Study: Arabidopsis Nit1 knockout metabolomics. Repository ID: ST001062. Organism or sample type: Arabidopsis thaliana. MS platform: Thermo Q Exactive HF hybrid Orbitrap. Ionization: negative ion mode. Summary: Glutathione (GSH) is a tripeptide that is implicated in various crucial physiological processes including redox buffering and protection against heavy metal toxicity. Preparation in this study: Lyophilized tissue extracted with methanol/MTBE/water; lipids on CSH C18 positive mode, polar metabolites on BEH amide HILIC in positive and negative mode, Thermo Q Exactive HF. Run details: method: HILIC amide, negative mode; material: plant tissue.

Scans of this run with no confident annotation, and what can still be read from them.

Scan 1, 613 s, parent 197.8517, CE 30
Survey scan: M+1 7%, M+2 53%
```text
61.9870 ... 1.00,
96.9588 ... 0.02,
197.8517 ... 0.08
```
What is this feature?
Reads as inorganic or metal-containing ion. A better scan would help confirm this. (p = 0.78)

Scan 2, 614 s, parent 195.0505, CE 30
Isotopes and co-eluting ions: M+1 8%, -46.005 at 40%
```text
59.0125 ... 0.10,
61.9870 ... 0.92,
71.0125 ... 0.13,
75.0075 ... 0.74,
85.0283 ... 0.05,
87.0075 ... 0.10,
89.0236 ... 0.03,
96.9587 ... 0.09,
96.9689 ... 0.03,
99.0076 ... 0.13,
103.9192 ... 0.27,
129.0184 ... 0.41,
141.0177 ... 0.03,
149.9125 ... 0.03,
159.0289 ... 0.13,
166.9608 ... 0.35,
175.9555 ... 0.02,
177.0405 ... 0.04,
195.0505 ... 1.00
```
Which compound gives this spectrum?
The ion is C6H11O7-. Likely class: Organooxygen compounds. (p = 1.00).
Fragment ions: 59.0125 C2H3O2- loss of C4H8O5; 71.0125 C3H3O2- loss of C3H8O5; 75.0075 C2H3O3- loss of C4H8O4; 85.0283 C4H5O2- loss of C2H6O5; 87.0075 C3H3O3- loss of C3H8O4; 99.0076 C4H3O3- loss of C2H8O4; 129.0184 C5H5O4- loss of CH6O3; 159.0289 C6H7O5- loss of 2 H2O; 195.0505 C6H11O7- precursor

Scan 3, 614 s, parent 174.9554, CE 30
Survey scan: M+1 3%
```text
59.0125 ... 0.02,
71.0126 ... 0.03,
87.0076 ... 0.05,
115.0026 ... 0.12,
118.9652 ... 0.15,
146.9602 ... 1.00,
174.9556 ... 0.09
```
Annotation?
Reads as inorganic or metal-containing ion. (p = 0.80)

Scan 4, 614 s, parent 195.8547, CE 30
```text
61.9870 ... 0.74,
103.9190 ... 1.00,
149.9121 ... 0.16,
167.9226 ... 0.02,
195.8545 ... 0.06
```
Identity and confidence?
Reads as inorganic or metal-containing ion. (p = 0.80)

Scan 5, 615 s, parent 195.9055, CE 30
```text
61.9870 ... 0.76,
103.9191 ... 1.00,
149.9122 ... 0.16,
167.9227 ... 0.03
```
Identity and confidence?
Reads as inorganic or metal-containing ion. (p = 0.80) The spectrum may be mixed.

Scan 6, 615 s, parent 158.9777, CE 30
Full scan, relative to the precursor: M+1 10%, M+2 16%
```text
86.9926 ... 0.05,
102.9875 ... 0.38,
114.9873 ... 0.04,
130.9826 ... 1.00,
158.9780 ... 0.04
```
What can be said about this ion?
Probably not a sample metabolite as such: magnesium adduct ion, MgC3H3O6-. (p = 0.86)

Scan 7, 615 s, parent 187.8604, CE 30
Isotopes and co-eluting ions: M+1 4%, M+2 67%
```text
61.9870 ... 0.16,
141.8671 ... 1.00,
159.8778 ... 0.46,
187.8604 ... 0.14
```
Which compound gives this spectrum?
Reads as inorganic or metal-containing ion. (p = 0.80)

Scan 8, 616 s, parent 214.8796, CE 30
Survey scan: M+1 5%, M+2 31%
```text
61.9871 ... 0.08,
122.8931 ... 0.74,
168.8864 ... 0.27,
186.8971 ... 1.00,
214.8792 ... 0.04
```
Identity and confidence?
Reads as inorganic or metal-containing ion. (p = 0.80)

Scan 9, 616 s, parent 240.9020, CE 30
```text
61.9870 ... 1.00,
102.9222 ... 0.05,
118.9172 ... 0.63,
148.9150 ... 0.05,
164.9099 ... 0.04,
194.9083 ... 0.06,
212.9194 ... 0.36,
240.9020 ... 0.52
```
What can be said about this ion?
Reads as inorganic or metal-containing ion. (p = 0.80)

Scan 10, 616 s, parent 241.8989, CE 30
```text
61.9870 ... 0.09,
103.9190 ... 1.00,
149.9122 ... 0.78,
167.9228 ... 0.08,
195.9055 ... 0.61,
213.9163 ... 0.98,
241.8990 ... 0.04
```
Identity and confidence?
Reads as inorganic or metal-containing ion. (p = 0.80)

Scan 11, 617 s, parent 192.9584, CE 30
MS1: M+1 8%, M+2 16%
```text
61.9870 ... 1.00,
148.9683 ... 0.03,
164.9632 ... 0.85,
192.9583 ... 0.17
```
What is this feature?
Reads as inorganic or metal-containing ion. A better scan would help confirm this. (p = 0.78)

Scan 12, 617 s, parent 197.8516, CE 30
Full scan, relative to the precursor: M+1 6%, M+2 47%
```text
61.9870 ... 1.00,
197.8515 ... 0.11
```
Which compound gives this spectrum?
Reads as inorganic or metal-containing ion. A better scan would help confirm this. (p = 0.78)

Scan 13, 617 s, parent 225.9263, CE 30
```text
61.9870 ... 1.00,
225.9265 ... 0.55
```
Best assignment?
Reads as inorganic or metal-containing ion. A better scan would help confirm this. (p = 0.78)

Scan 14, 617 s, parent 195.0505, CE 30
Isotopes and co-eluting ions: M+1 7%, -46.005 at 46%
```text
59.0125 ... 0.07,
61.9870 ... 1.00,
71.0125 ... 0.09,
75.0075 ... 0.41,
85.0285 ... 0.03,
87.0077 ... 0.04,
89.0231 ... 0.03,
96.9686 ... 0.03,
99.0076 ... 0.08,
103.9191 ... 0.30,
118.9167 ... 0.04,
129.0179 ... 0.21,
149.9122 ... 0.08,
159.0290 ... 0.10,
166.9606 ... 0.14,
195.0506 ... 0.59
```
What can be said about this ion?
The ion is C6H11O7-. Much of the strong signal is not assigned to this ion.

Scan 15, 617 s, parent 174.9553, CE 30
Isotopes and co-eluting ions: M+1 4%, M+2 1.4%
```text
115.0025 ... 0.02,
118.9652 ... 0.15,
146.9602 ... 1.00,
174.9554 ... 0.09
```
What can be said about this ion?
Reads as inorganic or metal-containing ion. (p = 0.80)

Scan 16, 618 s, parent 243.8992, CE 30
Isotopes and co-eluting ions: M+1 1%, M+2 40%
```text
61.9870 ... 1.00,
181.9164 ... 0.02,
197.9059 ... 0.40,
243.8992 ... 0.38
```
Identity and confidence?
Reads as inorganic or metal-containing ion. A better scan would help confirm this. (p = 0.78)
